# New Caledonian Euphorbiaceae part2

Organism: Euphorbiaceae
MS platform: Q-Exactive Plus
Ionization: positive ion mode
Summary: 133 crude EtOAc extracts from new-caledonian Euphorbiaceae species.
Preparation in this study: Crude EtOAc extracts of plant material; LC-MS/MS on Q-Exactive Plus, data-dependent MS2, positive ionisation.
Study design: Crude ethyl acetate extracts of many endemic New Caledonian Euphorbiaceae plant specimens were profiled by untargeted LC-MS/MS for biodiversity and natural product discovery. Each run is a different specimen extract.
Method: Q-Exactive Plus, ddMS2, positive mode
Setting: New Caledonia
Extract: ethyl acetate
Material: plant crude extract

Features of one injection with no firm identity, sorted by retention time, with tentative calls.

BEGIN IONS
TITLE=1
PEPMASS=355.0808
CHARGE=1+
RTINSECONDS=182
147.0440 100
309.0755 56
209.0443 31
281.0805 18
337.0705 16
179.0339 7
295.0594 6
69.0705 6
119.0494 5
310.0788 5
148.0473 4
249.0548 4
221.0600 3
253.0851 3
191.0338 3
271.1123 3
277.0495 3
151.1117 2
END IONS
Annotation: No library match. Formula: undetermined. By mass alone: 69.0705 C5H9+.

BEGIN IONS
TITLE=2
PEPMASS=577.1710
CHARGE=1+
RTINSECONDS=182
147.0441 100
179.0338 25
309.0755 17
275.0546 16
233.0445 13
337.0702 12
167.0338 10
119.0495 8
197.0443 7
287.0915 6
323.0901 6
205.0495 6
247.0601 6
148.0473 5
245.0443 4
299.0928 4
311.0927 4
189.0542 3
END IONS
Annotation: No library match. Formula: undetermined.

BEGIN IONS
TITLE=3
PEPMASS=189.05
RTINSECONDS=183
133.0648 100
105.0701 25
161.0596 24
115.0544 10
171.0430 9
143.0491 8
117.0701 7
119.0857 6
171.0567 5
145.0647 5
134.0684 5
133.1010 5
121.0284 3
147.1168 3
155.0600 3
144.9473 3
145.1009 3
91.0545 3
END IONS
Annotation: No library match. Formula: undetermined. By mass alone: 115.0544 C9H7+.

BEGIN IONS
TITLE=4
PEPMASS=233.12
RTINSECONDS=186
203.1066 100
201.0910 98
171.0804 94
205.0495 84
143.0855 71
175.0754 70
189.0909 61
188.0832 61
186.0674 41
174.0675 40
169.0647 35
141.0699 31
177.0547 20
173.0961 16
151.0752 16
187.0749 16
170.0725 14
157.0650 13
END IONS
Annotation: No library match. Formula: undetermined.

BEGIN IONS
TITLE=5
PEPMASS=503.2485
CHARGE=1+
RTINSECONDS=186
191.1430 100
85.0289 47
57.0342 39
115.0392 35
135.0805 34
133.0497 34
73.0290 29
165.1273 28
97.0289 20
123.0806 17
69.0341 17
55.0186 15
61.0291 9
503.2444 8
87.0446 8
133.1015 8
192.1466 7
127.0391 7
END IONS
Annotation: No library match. Formula: undetermined. By mass alone: 165.1273 C11H17O+, 135.0805 C9H11O+, 133.0497 C5H9O4+, 127.0391 C6H7O3+, 123.0806 C8H11O+, 115.0392 C5H7O3+, 97.0289 C5H5O2+, 87.0446 C4H7O2+, 85.0289 C4H5O2+, 73.0290 C3H5O2+, 69.0341 C4H5O+.

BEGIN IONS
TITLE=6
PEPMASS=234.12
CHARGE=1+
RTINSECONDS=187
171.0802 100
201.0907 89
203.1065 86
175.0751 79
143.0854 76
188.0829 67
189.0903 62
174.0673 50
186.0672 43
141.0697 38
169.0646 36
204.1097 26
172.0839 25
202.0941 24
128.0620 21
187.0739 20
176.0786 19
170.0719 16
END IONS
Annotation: Ion formula C14H17O3+; adduct and structure open. What was isolated is the M+1 isotope of that ion.

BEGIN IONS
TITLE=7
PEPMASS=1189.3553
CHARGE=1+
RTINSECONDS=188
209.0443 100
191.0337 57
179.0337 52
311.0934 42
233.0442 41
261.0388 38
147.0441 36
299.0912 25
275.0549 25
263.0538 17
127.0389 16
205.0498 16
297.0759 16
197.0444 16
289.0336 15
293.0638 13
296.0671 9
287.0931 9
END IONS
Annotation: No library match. Formula: undetermined. By mass alone: 127.0389 C6H7O3+.

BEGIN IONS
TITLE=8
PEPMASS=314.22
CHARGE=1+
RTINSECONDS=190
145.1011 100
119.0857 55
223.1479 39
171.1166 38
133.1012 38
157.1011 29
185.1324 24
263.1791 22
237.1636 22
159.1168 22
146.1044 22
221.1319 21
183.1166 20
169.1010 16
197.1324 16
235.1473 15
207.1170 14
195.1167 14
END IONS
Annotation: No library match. Formula: undetermined. By mass alone: 159.1168 C12H15+, 145.1011 C11H13+, 119.0857 C9H11+.

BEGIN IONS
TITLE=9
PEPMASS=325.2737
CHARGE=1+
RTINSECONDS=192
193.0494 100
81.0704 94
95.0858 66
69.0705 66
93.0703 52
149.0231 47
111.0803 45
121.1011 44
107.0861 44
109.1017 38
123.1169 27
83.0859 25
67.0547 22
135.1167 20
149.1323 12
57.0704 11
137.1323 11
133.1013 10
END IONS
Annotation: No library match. Formula: undetermined. By mass alone: 149.1323 C11H17+, 137.1323 C10H17+, 135.1167 C10H15+, 123.1169 C9H15+, 111.0803 C7H11O+, 109.1017 C8H13+, 107.0861 C8H11+, 95.0858 C7H11+, 93.0703 C7H9+, 83.0859 C6H11+, 81.0704 C6H9+, 69.0705 C5H9+, 67.0547 C5H7+, 57.0704 C4H9+.

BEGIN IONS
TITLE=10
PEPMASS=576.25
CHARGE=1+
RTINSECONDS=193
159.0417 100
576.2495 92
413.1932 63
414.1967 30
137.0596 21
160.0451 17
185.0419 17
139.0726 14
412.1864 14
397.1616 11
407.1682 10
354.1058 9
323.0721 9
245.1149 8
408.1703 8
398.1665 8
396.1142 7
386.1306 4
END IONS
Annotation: C28H40NaO11+; most likely C28H40O11 as [M+Na]+. No structure assigned. What was isolated is the M+1 isotope of that ion.

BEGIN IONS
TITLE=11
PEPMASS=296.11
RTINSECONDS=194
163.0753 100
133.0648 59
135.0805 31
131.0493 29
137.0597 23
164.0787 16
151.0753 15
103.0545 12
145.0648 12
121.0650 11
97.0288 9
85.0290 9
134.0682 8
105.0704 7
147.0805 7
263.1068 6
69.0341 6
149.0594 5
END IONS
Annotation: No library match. Formula: undetermined. By mass alone: 135.0805 C9H11O+, 121.0650 C8H9O+, 105.0704 C8H9+, 103.0545 C8H7+, 97.0288 C5H5O2+, 85.0290 C4H5O2+, 69.0341 C4H5O+.

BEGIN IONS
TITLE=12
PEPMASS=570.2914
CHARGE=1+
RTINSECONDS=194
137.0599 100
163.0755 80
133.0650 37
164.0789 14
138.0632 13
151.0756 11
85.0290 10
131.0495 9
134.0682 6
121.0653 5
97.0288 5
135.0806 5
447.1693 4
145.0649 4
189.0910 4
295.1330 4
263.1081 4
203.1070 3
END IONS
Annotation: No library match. Formula: undetermined. By mass alone: 121.0653 C8H9O+, 85.0290 C4H5O2+.

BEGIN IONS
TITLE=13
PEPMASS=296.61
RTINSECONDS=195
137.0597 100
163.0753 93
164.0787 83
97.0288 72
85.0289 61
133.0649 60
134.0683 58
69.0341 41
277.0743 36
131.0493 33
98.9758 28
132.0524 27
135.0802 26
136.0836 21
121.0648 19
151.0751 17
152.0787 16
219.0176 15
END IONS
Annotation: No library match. Formula: undetermined. By mass alone: 85.0289 C4H5O2+, 69.0341 C4H5O+.

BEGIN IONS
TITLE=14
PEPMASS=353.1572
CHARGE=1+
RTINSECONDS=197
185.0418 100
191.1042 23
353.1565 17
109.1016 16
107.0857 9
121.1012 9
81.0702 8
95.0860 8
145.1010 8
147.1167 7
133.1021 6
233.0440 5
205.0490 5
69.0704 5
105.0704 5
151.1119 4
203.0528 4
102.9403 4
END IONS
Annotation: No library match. Formula: undetermined. By mass alone: 147.1167 C11H15+, 145.1010 C11H13+, 109.1016 C8H13+, 107.0857 C8H11+, 95.0860 C7H11+, 81.0702 C6H9+.

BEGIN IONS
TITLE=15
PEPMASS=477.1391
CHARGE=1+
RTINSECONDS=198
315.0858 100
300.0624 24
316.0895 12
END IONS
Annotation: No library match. Formula: undetermined.

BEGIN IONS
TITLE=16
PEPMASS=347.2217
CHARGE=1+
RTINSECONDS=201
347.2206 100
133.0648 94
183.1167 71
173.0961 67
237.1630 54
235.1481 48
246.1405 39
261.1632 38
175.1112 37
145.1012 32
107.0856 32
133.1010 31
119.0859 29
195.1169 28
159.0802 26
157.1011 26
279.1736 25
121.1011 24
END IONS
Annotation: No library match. Formula: undetermined. By mass alone: 157.1011 C12H13+, 145.1012 C11H13+, 119.0859 C9H11+, 107.0856 C8H11+.

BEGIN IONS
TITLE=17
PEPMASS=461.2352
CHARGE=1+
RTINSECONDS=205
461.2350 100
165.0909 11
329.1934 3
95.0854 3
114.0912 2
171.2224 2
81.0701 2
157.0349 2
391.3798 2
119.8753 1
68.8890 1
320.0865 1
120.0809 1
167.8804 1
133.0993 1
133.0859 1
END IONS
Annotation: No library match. Formula: undetermined. By mass alone: 120.0809 C8H10N+, 114.0912 C6H12NO+, 95.0854 C7H11+, 81.0701 C6H9+.

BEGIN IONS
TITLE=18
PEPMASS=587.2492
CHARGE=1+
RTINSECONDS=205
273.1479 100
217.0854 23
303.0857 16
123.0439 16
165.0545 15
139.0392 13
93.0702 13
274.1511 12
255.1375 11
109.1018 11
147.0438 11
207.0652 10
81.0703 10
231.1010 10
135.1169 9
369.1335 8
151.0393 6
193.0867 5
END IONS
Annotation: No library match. Formula: undetermined. By mass alone: 139.0392 C7H7O3+, 135.1169 C10H15+, 123.0439 C7H7O2+, 109.1018 C8H13+, 93.0702 C7H9+, 81.0703 C6H9+.

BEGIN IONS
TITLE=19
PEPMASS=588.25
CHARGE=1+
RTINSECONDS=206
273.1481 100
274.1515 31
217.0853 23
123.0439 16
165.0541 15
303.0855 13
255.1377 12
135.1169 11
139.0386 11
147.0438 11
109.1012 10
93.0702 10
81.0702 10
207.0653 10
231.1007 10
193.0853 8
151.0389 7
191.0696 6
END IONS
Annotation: Best ion formula, uncertain: C31H39O11+. What was isolated is the M+1 isotope of that ion.

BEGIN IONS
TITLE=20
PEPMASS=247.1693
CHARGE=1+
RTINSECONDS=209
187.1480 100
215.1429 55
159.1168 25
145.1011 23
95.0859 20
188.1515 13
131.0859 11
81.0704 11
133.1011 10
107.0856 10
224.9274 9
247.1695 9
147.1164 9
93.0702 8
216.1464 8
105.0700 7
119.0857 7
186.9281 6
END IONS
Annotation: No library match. Formula: undetermined. By mass alone: 159.1168 C12H15+, 145.1011 C11H13+, 131.0859 C10H11+, 119.0857 C9H11+, 107.0856 C8H11+, 105.0700 C8H9+, 95.0859 C7H11+, 93.0702 C7H9+, 81.0704 C6H9+.

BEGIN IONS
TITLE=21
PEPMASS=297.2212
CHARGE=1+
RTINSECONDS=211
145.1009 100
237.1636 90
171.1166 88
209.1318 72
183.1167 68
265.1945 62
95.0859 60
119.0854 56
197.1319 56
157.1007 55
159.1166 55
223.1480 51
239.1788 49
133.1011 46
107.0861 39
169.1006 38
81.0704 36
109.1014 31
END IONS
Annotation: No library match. Formula: undetermined. By mass alone: 171.1166 C13H15+, 159.1166 C12H15+, 145.1009 C11H13+, 119.0854 C9H11+, 109.1014 C8H13+, 107.0861 C8H11+, 95.0859 C7H11+, 81.0704 C6H9+.

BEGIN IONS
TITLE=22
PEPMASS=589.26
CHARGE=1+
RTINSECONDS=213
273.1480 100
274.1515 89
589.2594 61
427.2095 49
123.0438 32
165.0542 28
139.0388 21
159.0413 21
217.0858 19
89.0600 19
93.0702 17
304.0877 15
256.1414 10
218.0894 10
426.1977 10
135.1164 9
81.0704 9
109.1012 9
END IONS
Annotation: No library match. Formula: undetermined. By mass alone: 139.0388 C7H7O3+, 109.1012 C8H13+, 93.0702 C7H9+, 89.0600 C4H9O2+, 81.0704 C6H9+. Possible markers: 89.0600 (polyethylene glycol unit).

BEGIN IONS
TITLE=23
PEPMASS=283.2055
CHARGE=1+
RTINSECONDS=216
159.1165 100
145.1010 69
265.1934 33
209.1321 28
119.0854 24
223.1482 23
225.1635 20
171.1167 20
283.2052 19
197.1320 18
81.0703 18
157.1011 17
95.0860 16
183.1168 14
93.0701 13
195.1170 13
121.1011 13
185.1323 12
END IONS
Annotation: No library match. Formula: undetermined. By mass alone: 171.1167 C13H15+, 159.1165 C12H15+, 157.1011 C12H13+, 145.1010 C11H13+, 119.0854 C9H11+, 95.0860 C7H11+, 93.0701 C7H9+, 81.0703 C6H9+.

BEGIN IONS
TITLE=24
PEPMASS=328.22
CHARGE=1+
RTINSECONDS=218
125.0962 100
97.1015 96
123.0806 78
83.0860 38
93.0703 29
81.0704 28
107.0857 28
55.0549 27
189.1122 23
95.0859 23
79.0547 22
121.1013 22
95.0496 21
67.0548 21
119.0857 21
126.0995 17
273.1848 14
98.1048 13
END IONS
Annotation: Ion formula C18H31O5+; adduct and structure open. What was isolated is the M+1 isotope of that ion.

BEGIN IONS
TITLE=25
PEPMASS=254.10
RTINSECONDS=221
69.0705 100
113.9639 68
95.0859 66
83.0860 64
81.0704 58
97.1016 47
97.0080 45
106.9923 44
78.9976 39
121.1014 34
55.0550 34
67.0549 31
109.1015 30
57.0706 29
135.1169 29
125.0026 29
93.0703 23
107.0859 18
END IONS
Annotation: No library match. Formula: undetermined. By mass alone: 97.1016 C7H13+, 95.0859 C7H11+, 93.0703 C7H9+, 83.0860 C6H11+, 81.0704 C6H9+, 69.0705 C5H9+, 67.0549 C5H7+.
